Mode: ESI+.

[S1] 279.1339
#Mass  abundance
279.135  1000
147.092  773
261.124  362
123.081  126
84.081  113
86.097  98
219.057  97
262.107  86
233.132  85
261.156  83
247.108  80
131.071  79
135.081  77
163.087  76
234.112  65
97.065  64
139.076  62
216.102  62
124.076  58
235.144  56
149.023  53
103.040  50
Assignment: C14H19N2O4+; most likely C14H18N2O4 as [M+H]+. No structure assigned. Estimated probability 0.85. Retention time: 167 s.
Candidates for C14H18N2O4 [M+H]+, with the chance of each: alpha-ribazole, Cc1cc2ncn(C3OC(CO)C(O)C3O)c2cc1C, p=46% | not listed, p=54%
Peak formulas, by exact mass: 84.081: C5H10N+ | 86.097: C5H12N+ | 97.065: C6H9O+ | 103.040: C4H7O3+ | 124.076: C7H10NO+ | 131.071: C6H11O3+ | 139.076: C8H11O2+ | 147.092: C9H11N2+ | 149.023: C8H5O3+ | 163.087: C9H11N2O+ | 216.102: C13H14NO2+ loss of CH5NO2 | 247.108: C13H15N2O3+ loss of CH4O | 261.124: C14H17N2O3+ loss of H2O | 279.135: precursor

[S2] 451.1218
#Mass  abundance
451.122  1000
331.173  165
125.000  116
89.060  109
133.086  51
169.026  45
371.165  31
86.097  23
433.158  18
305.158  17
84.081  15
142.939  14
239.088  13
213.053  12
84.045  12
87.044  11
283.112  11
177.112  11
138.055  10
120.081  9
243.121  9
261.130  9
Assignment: By mass alone: 120.081 C8H10N+, 89.060 C4H9O2+, 87.044 C4H7O2+, 86.097 C5H12N+, 84.081 C5H10N+, 84.045 C4H6NO+. Retention time: 170 s.

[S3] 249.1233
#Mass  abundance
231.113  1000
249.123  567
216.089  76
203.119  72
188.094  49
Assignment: C13H17N2O3+; most likely C13H16N2O3 as [M+H]+. No structure assigned. Estimated probability 0.74. Retention time: 178 s.
Candidates for C13H16N2O3 [M+H]+, with the chance of each: CC1=C(N2CC2)C(=O)C(CCO)=C(N2CC2)C1=O, p=7% | Cc1c(CO)c2c(n1C)C(=O)C=C(N(C)C)C2=O, p=7% | not listed, p=86%
Peak formulas, by exact mass: 203.119: C12H15N2O+ loss of CH2O2 | 231.113: C13H15N2O2+ loss of H2O | 249.123: precursor

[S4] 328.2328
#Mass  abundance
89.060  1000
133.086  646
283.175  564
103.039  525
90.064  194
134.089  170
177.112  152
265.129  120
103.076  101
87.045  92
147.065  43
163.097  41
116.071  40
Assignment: C14H34NO7+; most likely C14H30O7 as [M+NH4]+. No structure assigned. Likely class: Organooxygen compounds. Estimated probability 0.88. Retention time: 182 s.
Candidates for C14H30O7 [M+NH4]+, with the chance of each: CCOCCOCCOCCOCCOCCOCCO, p=38% | CCC(O)COCCOCCOCCOCCOCCO, p=4% | not listed, p=58%
Peak formulas, by exact mass: 87.045: C4H7O2+ | 89.060: C4H9O2+ | 103.039: C4H7O3+ | 103.076: C5H11O2+ | 147.065: C6H11O4+ | 163.097: C7H15O4+ | 177.112: C8H17O4+

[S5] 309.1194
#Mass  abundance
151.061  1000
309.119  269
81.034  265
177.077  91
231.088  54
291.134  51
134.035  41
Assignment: Tentative composition C13H17N4O5+. Estimated probability 0.58. Retention time: 183 s.
Candidates for C13H16N4O5 [M+H]+, with the chance of each: CC(=O)OCC1OC(n2ccc3c(=O)[nH]c(N)nc32)CC1O (in silico), p=15% | not listed, p=85%
Peak formulas, by exact mass: 81.034: C5H5O+ | 134.035: C6H4N3O+ | 177.077: C8H9N4O+ | 231.088: C11H11N4O2+ loss of C2H6O3 | 309.119: precursor

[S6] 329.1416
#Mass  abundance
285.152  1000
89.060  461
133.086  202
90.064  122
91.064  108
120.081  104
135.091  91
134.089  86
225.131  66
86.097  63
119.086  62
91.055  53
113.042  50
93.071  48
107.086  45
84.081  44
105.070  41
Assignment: Losses from the precursor: CO2 to 285.152. By mass alone: 120.081 C8H10N+, 119.086 C9H11+, 91.055 C7H7+, 89.060 C4H9O2+, 86.097 C5H12N+. Retention time: 191 s.

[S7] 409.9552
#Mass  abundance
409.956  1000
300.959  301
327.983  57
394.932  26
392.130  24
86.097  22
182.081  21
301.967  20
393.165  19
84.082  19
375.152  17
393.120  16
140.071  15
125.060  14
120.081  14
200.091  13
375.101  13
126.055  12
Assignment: By mass alone: 86.097 C5H12N+, 84.082 C5H10N+. Retention time: 201 s.

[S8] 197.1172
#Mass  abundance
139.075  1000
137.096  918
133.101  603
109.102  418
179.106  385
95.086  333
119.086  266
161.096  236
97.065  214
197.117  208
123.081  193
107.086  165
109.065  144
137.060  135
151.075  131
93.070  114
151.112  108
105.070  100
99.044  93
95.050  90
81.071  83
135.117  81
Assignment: C11H17O3+; most likely C11H16O3 as [M+H]+. No structure assigned. Estimated probability 0.76. Retention time: 214 s.
Candidates for C11H16O3 [M+H]+, with the chance of each: Loliolide, CC1(C)CC(O)CC2(C)OC(=O)C=C12, p=15% | not listed, p=85%
Peak formulas, by exact mass: 81.071: C6H9+ | 93.070: C7H9+ | 95.050: C6H7O+ | 95.086: C7H11+ | 97.065: C6H9O+ | 99.044: C5H7O2+ loss of C6H10O | 105.070: C8H9+ loss of C3H8O3 | 107.086: C8H11+ loss of C3H6O3 | 109.065: C7H9O+ loss of C4H8O2 | 109.102: C8H13+ loss of C3H4O3 | 119.086: C9H11+ loss of C2H6O3 | 135.117: C10H15+ loss of CH2O3 | 137.060: C8H9O2+ loss of C3H8O | 139.075: C8H11O2+ loss of C3H6O | 151.075: C9H11O2+ loss of C2H6O | 151.112: C10H15O+ loss of CH2O2 | 161.096: C11H13O+ loss of 2 H2O | 197.117: precursor

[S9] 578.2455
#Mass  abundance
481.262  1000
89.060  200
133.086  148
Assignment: Tentative composition C20H45NNaO14S+. This ion alone may not settle the call. Retention time: 220 s.

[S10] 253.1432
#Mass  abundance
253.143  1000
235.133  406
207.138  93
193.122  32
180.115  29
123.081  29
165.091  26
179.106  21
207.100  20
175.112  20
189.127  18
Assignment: C14H21O4+; most likely C14H20O4 as [M+H]+. No structure assigned. Retention time: 230 s.

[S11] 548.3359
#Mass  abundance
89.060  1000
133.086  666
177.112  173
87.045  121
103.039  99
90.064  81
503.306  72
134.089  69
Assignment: Likely dodecaethylene glycol, OCCOCCOCCOCCOCCOCCOCCOCCOCCOCCOCCOCCO (C24H50O13, [M+H]+). The selected precursor is its M+1 isotope peak. Estimated probability 0.77. Retention time: 259 s.

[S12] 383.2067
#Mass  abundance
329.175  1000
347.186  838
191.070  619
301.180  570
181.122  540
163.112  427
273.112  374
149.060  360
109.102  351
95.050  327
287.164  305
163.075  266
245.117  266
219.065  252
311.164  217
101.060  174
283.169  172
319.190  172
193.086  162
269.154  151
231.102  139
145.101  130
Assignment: C20H31O7+; most likely C20H30O7 as [M+H]+. No structure assigned. Estimated probability 0.81. Retention time: 269 s.
Peak formulas, by exact mass: 95.050: C6H7O+ | 101.060: C5H9O2+ | 109.102: C8H13+ | 149.060: C9H9O2+ | 163.075: C10H11O2+ | 163.112: C11H15O+ | 181.122: C11H17O2+ | 191.070: C11H11O3+ | 193.086: C11H13O3+ | 269.154: C18H21O2+

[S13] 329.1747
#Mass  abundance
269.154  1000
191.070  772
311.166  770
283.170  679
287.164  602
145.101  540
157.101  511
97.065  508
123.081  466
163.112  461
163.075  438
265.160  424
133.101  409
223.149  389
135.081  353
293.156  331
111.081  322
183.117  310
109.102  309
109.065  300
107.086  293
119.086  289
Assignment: Losses from the precursor: H2O to 311.166, C2H2O to 287.164, CH2O2 to 283.170, C2H4O2 to 269.154. By mass alone: 119.086 C9H11+, 111.081 C7H11O+, 109.102 C8H13+, 109.065 C7H9O+, 107.086 C8H11+, 97.065 C6H9O+. Retention time: 273 s.

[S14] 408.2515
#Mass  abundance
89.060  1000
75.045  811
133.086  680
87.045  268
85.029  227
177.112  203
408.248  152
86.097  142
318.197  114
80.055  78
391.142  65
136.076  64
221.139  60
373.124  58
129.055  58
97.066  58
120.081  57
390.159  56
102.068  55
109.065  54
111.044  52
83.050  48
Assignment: Tentative formulas, best first: C19H39NO6P+ (78% of fragment height). By mass alone: 129.055 C6H9O3+, 120.081 C8H10N+, 111.044 C6H7O2+, 109.065 C7H9O+, 97.066 C6H9O+, 89.060 C4H9O2+, 87.045 C4H7O2+, 86.097 C5H12N+, 85.029 C4H5O2+, 75.045 C3H7O2+. Retention time: 284 s.

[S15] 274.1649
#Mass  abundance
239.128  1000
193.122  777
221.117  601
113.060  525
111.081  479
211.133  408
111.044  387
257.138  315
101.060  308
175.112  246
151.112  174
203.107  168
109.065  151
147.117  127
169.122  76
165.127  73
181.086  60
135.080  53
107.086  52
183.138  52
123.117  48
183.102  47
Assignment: C13H24NO5+; most likely C13H20O5 as [M+NH4]+. No structure assigned. Estimated probability 0.99. Retention time: 290 s.
Candidates for C13H20O5 [M+NH4]+, with the chance of each: CC1CC(C)(C2OC(=O)C(C)C(O)C2C)OC1=O, p=37% | CC(=O)C1(C)CC2(O)CC(C)(C(C)=O)OC2(C)O1, p=8% | not listed, p=55%
Peak formulas, by exact mass: 101.060: C5H9O2+ | 107.086: C8H11+ | 109.065: C7H9O+ | 111.044: C6H7O2+ | 111.081: C7H11O+ | 113.060: C6H9O2+ | 123.117: C9H15+ | 147.117: C11H15+ | 151.112: C10H15O+ | 165.127: C11H17O+ | 169.122: C10H17O2+ | 175.112: C12H15O+ loss of CH9NO4 | 181.086: C10H13O3+ loss of C3H11NO2 | 183.102: C10H15O3+ loss of C3H9NO2 | 183.138: C11H19O2+ loss of C2H5NO3 | 193.122: C12H17O2+ loss of CH7NO3 | 203.107: C13H15O2+ loss of H9NO3 | 211.133: C12H19O3+ loss of CH5NO2 | 221.117: C13H17O3+ loss of 2 H2O + NH3

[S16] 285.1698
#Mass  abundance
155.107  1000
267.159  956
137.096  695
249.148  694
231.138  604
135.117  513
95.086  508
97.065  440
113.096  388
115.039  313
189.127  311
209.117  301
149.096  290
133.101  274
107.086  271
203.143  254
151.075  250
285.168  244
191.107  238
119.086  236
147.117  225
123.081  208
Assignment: C15H25O5+; most likely C15H24O5 as [M+H]+. No structure assigned. Estimated probability 0.87. Retention time: 302 s.
Peak formulas, by exact mass: 95.086: C7H11+ | 97.065: C6H9O+ | 107.086: C8H11+ | 113.096: C7H13O+ | 115.039: C5H7O3+ | 119.086: C9H11+ | 135.117: C10H15+ | 147.117: C11H15+ | 149.096: C10H13O+ | 151.075: C9H11O2+ | 155.107: C9H15O2+ | 189.127: C13H17O+ loss of C2H8O4 | 191.107: C12H15O2+ loss of C3H10O3 | 203.143: C14H19O+ loss of CH6O4 | 209.117: C12H17O3+ loss of C3H8O2 | 231.138: C15H19O2+ loss of 3 H2O | 267.159: C15H23O4+ loss of H2O | 285.168: precursor

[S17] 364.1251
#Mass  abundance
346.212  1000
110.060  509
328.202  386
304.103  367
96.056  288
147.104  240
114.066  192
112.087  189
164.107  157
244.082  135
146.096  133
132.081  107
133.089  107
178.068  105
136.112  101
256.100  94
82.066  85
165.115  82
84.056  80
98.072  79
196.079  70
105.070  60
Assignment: By mass alone: 132.081 C9H10N+, 114.066 C4H8N3O+, 112.087 C5H10N3+, 110.060 C6H8NO+, 105.070 C8H9+, 98.072 C4H8N3+, 96.056 C4H6N3+, 84.056 C3H6N3+, 82.066 C5H8N+. Retention time: 302 s.

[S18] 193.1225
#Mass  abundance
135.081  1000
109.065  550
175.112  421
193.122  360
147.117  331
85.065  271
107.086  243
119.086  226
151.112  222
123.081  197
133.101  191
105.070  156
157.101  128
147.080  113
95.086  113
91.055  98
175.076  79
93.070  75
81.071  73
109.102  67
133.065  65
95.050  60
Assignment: C12H17O2+; most likely C12H16O2 as [M+H]+. No structure assigned. Estimated probability 0.76. Retention time: 308 s.
Peak formulas, by exact mass: 81.071: C6H9+ | 85.065: C5H9O+ | 91.055: C7H7+ | 93.070: C7H9+ | 95.050: C6H7O+ loss of C6H10O | 95.086: C7H11+ loss of C5H6O2 | 105.070: C8H9+ loss of C4H8O2 | 107.086: C8H11+ loss of C4H6O2 | 109.065: C7H9O+ loss of C5H8O | 109.102: C8H13+ loss of C4H4O2 | 119.086: C9H11+ loss of C3H6O2 | 133.065: C9H9O+ loss of C3H8O | 147.080: C10H11O+ loss of C2H6O | 147.117: C11H15+ loss of CH2O2 | 151.112: C10H15O+ loss of C2H2O | 157.101: C12H13+ loss of 2 H2O | 175.112: C12H15O+ loss of H2O | 193.122: precursor

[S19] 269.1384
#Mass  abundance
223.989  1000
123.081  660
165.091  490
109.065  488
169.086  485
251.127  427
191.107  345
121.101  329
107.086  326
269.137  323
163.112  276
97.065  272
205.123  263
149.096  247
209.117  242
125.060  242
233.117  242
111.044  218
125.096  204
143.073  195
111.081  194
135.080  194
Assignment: Composition C14H21O5+; not identified further. Estimated probability 0.97. Retention time: 320 s.
Peak formulas, by exact mass: 97.065: C6H9O+ | 107.086: C8H11+ | 109.065: C7H9O+ | 111.044: C6H7O2+ | 111.081: C7H11O+ | 125.060: C7H9O2+ | 125.096: C8H13O+ | 149.096: C10H13O+ | 163.112: C11H15O+ | 165.091: C10H13O2+ | 169.086: C9H13O3+ | 191.107: C12H15O2+ loss of C2H6O3 | 205.123: C13H17O2+ loss of CH2O2 + H2O | 209.117: C12H17O3+ loss of C2H4O2 | 269.137: precursor

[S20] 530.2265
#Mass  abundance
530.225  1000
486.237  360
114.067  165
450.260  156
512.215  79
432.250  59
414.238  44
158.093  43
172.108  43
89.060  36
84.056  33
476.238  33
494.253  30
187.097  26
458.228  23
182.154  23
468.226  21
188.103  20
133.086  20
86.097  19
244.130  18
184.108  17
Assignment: By mass alone: 114.067 C4H8N3O+, 89.060 C4H9O2+, 86.097 C5H12N+, 84.056 C3H6N3+. Retention time: 330 s.

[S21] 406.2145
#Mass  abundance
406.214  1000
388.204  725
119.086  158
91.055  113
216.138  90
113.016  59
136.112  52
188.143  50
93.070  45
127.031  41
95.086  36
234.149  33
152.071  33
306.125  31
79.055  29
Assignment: C23H33ClNO3+; most likely C23H32ClNO3 as [M+H]+. No structure assigned. Retention time: 330 s.

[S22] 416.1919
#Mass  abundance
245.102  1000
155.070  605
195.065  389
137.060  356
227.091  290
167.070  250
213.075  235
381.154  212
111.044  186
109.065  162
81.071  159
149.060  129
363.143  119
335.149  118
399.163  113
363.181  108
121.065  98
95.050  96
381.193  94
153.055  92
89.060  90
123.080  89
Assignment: C19H30NO9+; most likely C19H26O9 as [M+NH4]+. No structure assigned. Estimated probability 0.97. Retention time: 331 s.
Peak formulas, by exact mass: 81.071: C6H9+ | 89.060: C4H9O2+ | 95.050: C6H7O+ | 109.065: C7H9O+ | 111.044: C6H7O2+ | 121.065: C8H9O+ | 137.060: C8H9O2+ | 149.060: C9H9O2+ | 153.055: C8H9O3+ | 155.070: C8H11O3+ | 167.070: C9H11O3+ | 195.065: C10H11O4+

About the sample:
Source given for the study: environmental samples
Mass spectrometer: Q Exactive
Run details: material: seawater dissolved organic matter; method: positive mode; extract: PPL solid-phase extraction
Study: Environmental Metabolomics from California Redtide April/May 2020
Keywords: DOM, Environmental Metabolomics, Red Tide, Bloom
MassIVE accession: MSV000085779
